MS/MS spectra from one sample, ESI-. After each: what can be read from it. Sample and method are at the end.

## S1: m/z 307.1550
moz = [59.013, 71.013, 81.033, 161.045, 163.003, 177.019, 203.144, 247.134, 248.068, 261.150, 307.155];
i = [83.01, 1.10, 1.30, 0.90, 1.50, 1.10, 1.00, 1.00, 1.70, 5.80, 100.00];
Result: Composition C17H23O5-; not identified further. Energy setting: 27.5.

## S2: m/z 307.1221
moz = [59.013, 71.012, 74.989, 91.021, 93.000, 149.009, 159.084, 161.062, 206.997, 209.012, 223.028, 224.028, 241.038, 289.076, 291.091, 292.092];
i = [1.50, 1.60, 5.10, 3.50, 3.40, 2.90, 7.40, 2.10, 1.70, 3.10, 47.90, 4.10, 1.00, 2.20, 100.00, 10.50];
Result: Ranked ion formulas (unconfirmed): C13H23O6S- (score 0.20, explains 43%). Energy setting: 27.5.

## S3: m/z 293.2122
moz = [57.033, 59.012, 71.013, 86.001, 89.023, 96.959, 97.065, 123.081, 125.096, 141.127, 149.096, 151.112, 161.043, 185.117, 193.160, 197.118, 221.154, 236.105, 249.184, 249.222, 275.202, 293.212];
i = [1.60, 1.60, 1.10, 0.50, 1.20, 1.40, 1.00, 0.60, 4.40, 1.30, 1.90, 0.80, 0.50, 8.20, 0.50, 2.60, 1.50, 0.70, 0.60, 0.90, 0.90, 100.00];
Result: Precursor loses H2O to 275.202, CO2 to 249.222. Energy setting: 27.5.

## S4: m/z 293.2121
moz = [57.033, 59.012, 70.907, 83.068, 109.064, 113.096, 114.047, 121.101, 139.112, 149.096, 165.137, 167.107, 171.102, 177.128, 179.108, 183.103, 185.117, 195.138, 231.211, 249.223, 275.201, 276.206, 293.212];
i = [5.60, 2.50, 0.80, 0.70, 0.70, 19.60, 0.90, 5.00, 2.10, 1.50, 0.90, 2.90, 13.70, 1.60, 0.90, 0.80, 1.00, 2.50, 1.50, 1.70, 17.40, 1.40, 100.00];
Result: Ion formula probably C18H29O3-. This spectrum alone may not be enough to confirm it. Energy setting: 27.5.

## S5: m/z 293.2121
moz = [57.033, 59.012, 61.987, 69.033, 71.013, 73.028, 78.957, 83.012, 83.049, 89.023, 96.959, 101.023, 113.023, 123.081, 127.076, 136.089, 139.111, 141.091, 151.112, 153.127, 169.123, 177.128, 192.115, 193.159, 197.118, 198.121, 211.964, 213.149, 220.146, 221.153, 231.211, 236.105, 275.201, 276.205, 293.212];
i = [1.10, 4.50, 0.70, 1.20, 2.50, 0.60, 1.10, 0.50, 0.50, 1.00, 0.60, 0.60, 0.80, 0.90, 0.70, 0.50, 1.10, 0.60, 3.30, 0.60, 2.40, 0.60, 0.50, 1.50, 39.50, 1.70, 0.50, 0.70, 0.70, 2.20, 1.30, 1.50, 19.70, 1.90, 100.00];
assignment = ["", "", "", "", "", "", "", "", "", "", "", "", "", "", "", "", "", "", "C10H15O-", "", "C10H17O2-", "", "", "", "C11H17O3-", "", "", "", "", "", "", "", "C18H27O2-", "", "C18H29O3- precursor"]
Result: Ion formula probably C18H29O3-. This spectrum alone may not be enough to confirm it. Estimated probability 0.63. Energy setting: 27.5.

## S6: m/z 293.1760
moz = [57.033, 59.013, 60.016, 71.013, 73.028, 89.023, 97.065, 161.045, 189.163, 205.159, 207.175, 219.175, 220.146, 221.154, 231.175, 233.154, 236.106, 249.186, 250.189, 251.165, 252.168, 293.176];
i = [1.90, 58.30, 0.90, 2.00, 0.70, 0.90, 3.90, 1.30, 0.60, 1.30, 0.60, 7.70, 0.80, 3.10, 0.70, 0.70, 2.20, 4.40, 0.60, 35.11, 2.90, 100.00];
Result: Ion C17H25O4-, likely [M-H]- of C17H26O4; structure open. Energy setting: 27.5.

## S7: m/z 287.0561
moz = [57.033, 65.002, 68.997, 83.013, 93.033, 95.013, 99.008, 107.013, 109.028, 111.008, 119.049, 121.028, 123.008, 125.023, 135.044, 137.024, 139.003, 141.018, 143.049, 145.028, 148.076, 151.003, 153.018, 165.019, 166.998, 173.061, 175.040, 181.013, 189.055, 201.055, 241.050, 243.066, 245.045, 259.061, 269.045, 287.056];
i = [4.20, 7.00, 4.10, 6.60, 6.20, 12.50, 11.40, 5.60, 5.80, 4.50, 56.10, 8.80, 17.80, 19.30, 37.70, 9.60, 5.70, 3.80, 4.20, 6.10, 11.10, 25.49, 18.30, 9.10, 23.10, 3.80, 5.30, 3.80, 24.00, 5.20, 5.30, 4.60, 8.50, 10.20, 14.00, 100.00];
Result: Composition C15H11O6-; not identified further. Energy setting: 27.5.

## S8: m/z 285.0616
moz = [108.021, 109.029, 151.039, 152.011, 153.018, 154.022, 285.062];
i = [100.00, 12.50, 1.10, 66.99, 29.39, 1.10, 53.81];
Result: Precursor loses C6H8O6 to 109.029. Fragments with one fitting formula: 108.021 C4H2N3O-. Energy setting: 27.5.

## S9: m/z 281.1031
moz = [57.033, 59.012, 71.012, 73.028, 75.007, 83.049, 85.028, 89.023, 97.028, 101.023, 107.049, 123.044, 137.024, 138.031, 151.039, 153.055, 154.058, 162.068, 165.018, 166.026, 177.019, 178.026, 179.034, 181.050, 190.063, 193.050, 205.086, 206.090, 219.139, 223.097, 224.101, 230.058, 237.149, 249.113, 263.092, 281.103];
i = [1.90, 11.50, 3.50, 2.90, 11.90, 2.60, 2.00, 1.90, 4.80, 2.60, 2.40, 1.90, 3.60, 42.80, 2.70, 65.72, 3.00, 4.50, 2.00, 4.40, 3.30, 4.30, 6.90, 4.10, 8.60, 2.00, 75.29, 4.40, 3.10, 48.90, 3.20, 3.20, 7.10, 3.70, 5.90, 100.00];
assignment = ["", "", "", "", "", "", "", "", "", "", "", "", "C7H5O3-", "", "", "C8H9O3-", "", "", "", "", "C9H5O4-", "", "C9H7O4-", "C9H9O4-", "C11H10O3-•", "", "C12H13O3-", "", "", "C12H15O4-", "", "", "", "", "C14H15O5-", "C14H17O6- precursor"]
Result: Ion C14H17O6-, likely [M-H]- of C14H18O6; structure open. Estimated probability 0.73. Energy setting: 27.5.

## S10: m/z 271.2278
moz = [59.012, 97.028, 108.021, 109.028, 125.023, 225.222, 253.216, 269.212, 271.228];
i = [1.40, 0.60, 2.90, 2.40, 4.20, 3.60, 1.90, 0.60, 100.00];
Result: Precursor loses CH2O2 to 225.222. Energy setting: 27.5.

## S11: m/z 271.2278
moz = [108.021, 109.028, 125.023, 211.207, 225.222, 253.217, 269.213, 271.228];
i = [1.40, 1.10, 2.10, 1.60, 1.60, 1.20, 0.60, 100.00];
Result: Composition C16H31O3-; not identified further. Energy setting: 27.5.

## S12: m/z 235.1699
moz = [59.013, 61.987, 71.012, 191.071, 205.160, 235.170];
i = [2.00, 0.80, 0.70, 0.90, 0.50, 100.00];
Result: Composition C15H23O2-; not identified further. Energy setting: 27.5.

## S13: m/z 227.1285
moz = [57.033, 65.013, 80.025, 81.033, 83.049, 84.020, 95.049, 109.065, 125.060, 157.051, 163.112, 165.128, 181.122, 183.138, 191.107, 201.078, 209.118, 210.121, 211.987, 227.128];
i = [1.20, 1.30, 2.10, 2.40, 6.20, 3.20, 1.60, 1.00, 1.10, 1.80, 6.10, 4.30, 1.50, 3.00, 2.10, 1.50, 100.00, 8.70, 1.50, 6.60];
assignment = ["", "", "", "", "", "", "", "", "", "", "", "C11H17O-", "", "", "", "", "C12H17O3-", "", "", "C12H19O4- precursor"]
Result: Ion formula probably C12H19O4-. This spectrum alone may not be enough to confirm it. Estimated probability 0.80. Energy setting: 27.5.

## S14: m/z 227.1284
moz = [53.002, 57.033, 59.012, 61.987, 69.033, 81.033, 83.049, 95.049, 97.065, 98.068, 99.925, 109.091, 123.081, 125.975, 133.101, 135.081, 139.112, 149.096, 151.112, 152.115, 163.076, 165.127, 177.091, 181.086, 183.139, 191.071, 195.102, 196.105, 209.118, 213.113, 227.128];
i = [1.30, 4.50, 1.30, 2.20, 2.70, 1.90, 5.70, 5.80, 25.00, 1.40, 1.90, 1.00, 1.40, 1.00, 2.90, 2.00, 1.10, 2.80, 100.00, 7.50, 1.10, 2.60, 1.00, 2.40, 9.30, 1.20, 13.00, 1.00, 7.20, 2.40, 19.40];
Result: Ion formula probably C12H19O4-. This spectrum alone may not be enough to confirm it. Energy setting: 27.5.

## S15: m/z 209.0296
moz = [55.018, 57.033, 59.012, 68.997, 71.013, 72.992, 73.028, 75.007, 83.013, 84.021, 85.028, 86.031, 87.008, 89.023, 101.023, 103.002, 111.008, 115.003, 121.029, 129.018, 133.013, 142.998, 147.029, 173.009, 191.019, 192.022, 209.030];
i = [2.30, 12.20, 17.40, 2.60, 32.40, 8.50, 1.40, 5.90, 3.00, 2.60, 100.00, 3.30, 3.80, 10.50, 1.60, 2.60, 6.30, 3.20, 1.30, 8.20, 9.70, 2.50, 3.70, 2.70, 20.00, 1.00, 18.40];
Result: Ion formula probably C6H9O8-. This spectrum alone may not be enough to confirm it. Energy setting: 27.5.

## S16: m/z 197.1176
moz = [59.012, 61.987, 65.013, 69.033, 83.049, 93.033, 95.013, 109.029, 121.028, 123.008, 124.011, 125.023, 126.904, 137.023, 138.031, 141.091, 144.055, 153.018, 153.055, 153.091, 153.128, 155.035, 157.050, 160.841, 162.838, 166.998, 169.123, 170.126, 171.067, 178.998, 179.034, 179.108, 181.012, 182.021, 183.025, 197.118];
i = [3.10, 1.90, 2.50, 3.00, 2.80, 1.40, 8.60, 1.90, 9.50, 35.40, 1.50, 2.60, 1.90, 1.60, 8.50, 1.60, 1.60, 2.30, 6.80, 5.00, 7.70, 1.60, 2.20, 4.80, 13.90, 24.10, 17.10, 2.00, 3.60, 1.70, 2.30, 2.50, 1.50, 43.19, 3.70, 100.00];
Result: Ion formula probably C11H17O3-. This spectrum alone may not be enough to confirm it. Energy setting: 27.5.

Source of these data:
Source given for the study: Cyperus rotundus
Instrument: Q Exactive
Study: Reference metabolome of Cyperus rotundus, several tissues, redundant spectra removed
